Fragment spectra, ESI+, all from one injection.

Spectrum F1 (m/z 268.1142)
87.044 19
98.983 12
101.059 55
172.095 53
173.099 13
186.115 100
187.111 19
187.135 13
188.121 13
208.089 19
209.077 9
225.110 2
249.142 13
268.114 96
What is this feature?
Ion formula probably C11H19NNaO5+. A better scan would help confirm this. Retention 9.0 min.

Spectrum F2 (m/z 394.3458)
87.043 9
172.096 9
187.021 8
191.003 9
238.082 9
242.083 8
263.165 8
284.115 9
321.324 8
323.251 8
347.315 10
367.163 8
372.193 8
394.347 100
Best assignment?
Low-mass fragments fit 87.043 C4H7O2+. Retention 9.0 min.

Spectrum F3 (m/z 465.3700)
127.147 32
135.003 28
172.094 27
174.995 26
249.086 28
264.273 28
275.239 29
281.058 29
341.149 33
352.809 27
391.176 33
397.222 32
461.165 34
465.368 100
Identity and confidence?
Ion formula probably C30H50NaO2+. This ion alone may not settle the call. Much of the strong signal is not assigned to this ion. Retention 9.1 min.

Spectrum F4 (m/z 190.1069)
82.947 15
87.044 100 C4H7O2+
130.086 21 C6H12NO2+ loss of C2H4O2
163.097 22 C7H15O4+ loss of HCN
172.088 23
183.100 19
190.106 74 precursor
Annotation?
Ion formula probably C8H16NO4+. Retention 9.3 min.

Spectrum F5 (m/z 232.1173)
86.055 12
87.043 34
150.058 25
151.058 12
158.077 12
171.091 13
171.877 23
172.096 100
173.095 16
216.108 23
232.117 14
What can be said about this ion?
Ion formula probably C10H18NO5+. A better scan would help confirm this. Retention 9.3 min.

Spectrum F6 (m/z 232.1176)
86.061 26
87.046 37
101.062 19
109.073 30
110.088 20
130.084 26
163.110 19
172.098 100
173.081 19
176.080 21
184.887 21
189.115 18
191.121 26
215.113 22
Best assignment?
Ion formula probably C10H18NO5+. A better scan would help confirm this. Retention 9.3 min.

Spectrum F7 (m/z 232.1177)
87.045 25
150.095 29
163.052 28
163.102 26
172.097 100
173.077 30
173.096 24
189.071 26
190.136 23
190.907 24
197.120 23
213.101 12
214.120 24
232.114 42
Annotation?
Ion formula probably C10H18NO5+. A better scan would help confirm this. Retention 9.4 min.

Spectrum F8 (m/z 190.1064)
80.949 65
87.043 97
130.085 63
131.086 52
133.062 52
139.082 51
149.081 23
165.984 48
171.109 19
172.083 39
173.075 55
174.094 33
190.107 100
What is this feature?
Ion formula probably C8H16NO4+. A better scan would help confirm this. Retention 9.4 min.

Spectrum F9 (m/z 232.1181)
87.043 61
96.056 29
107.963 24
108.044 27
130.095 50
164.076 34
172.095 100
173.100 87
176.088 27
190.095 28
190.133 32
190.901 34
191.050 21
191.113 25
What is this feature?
Ion formula probably C10H18NO5+. A better scan would help confirm this. Retention 9.4 min.

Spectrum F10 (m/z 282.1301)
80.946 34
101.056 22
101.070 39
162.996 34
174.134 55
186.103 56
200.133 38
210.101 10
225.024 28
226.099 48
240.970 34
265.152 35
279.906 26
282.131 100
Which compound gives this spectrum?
Low-mass fragments fit 174.134 C6H16N5O+, 101.070 C4H9N2O+. Retention 9.4 min.

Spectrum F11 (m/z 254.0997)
87.043 9 C4H7O2+
95.082 3
112.077 3
113.076 3
128.935 3
172.096 80 C8H14NO3+ loss of C2H3NaO2
173.099 14
186.113 4 C9H16NO3+ loss of CHNaO2
187.117 4
194.078 10 C8H13NNaO3+ loss of C2H4O2
195.080 5
218.846 3
239.144 6
254.100 100 precursor
Identity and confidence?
Likely formula C10H17NO5 ([M+Na]+, ion C10H17NNaO5+). Likely class: Carboxylic acids and derivatives. Retention 9.5 min.
Candidates for C10H17NO5 [M+Na]+, with the chance of each: 0.42 2-[acetyl(2-acetyloxyethyl)amino]ethyl acetate, CC(=O)OCCN(CCOC(C)=O)C(C)=O | 0.04 (2-acetamido-3-acetyloxybutyl) acetate, CC(=O)NC(COC(C)=O)C(C)OC(C)=O | 0.03 CC(=O)OCC(COC(C)=O)N(C)C(C)=O (in silico) | 0.51 something else

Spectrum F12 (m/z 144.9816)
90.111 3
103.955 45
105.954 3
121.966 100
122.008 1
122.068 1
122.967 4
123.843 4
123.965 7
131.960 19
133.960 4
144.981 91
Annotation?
Reads as inorganic or metal-containing ion. Retention 9.5 min.

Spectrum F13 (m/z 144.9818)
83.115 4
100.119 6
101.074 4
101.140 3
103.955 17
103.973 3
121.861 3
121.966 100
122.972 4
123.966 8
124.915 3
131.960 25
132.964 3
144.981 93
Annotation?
Reads as inorganic or metal-containing ion. Retention 9.5 min.

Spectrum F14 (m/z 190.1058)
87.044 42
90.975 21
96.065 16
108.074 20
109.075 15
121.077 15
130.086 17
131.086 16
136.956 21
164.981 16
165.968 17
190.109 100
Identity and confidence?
Ion formula probably C8H16NO4+. A better scan would help confirm this. Retention 9.5 min.

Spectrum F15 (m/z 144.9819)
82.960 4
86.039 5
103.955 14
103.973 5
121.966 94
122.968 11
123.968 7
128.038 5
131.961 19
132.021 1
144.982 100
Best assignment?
Reads as inorganic or metal-containing ion. Retention 9.5 min.

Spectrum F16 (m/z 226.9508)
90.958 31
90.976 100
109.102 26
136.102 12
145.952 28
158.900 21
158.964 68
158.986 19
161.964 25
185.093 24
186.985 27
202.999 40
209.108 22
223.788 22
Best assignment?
Reads as inorganic or metal-containing ion. A better scan would help confirm this. Retention 9.5 min.

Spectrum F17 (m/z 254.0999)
87.044 18 C4H7O2+
88.047 9
90.068 3
112.073 3
113.058 3
158.079 3
171.942 3
172.097 99 C8H14NO3+ loss of C2H3NaO2
173.100 9
194.079 4 C8H13NNaO3+ loss of C2H4O2
195.116 3
199.149 4
238.155 3
254.100 100 precursor
What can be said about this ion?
[M+Na]+ of C10H17NO5; best candidate, uncertain: 2-[acetyl(2-acetyloxyethyl)amino]ethyl acetate, CC(=O)OCCN(CCOC(C)=O)C(C)=O. Likely class: Carboxylic acids and derivatives. Retention 9.5 min.
Candidates for C10H17NO5 [M+Na]+, with the chance of each: 0.57 2-[acetyl(2-acetyloxyethyl)amino]ethyl acetate, CC(=O)OCCN(CCOC(C)=O)C(C)=O | 0.43 something else

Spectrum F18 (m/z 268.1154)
87.048 10
98.983 11
100.087 8
101.068 10
102.066 13
171.182 10
172.097 45 C8H14NO3+ loss of C3H5NaO2
174.110 10
185.808 12
186.113 71 C9H16NO3+ loss of C2H3NaO2
194.109 9
208.093 10 C9H15NNaO3+ loss of C2H4O2
252.123 9
268.114 100 precursor
Which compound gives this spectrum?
Likely formula C11H19NO5 ([M+Na]+, ion C11H19NNaO5+). Likely class: Carboxylic acids and derivatives. A better scan would help confirm this. Retention 9.5 min.
Candidates for C11H19NO5 [M+Na]+, with the chance of each: 0.10 CCC(=O)OCCN(CCOC(C)=O)C(C)=O (in silico) | 0.08 2-[formyl(2-propanoyloxyethyl)amino]ethyl propanoate, CCC(=O)OCCN(C=O)CCOC(=O)CC | 0.82 something else

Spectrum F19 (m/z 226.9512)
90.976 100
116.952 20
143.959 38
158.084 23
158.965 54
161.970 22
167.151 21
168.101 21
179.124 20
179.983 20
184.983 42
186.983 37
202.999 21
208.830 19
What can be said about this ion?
Reads as inorganic or metal-containing ion. A better scan would help confirm this. Retention 9.5 min.

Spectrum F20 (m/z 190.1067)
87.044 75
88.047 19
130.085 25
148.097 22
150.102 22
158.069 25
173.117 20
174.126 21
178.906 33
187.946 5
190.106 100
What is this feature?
Ion formula probably C8H16NO4+. A better scan would help confirm this. Retention 9.6 min.

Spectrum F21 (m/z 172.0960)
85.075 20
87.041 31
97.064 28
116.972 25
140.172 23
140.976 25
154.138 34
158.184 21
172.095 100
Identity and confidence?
Ion formula probably C8H14NO3+. A better scan would help confirm this. Retention 9.6 min.

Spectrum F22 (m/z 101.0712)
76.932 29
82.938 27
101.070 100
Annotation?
Ion formula probably C4H9N2O+. Retention 9.7 min.

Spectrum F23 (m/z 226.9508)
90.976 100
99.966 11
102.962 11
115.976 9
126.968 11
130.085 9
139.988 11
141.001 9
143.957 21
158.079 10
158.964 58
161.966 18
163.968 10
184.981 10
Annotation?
Probably not a sample metabolite as such: salt cluster ion, C3H3O6Na4+. A better scan would help confirm this. Retention 9.7 min.

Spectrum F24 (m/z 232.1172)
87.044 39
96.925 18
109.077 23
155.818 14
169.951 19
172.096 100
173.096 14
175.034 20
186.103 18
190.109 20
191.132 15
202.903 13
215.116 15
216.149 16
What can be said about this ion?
Ion formula probably C10H18NO5+. Retention 9.7 min.

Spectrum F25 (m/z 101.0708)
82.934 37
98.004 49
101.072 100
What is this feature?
Ion formula probably C4H9N2O+. Retention 9.7 min.

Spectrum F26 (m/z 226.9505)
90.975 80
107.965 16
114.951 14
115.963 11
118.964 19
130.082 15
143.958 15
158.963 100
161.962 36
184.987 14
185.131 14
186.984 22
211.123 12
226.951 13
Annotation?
Probably not a sample metabolite as such: salt cluster ion, C3HO4F3Na3+. A better scan would help confirm this. Retention 9.7 min.

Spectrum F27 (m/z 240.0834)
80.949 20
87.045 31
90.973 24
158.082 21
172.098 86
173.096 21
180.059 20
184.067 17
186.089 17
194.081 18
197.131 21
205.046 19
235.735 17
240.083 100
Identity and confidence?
Precursor loses H2O + NH3 to 205.046. Low-mass fragments fit 87.045 C4H7O2+. Retention 9.7 min.

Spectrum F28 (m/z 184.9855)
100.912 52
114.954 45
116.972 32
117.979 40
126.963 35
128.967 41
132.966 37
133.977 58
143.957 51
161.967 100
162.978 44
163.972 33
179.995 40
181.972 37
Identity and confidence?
Reads as inorganic or metal-containing ion. A better scan would help confirm this. Retention 9.7 min.

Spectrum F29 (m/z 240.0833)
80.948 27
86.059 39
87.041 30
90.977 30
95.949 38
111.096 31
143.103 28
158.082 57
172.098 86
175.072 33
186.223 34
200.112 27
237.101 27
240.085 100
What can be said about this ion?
Low-mass fragments fit 86.059 C4H8NO+. Retention 9.7 min.

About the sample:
Species: Homo sapiens
Mass spectrometer: maXis
Sample metadata: material: skin swab, Foot; clinical group: healthy; treatment: personal products before study; method: C18 positive ESI, maXis Q-TOF; time: week 0
Data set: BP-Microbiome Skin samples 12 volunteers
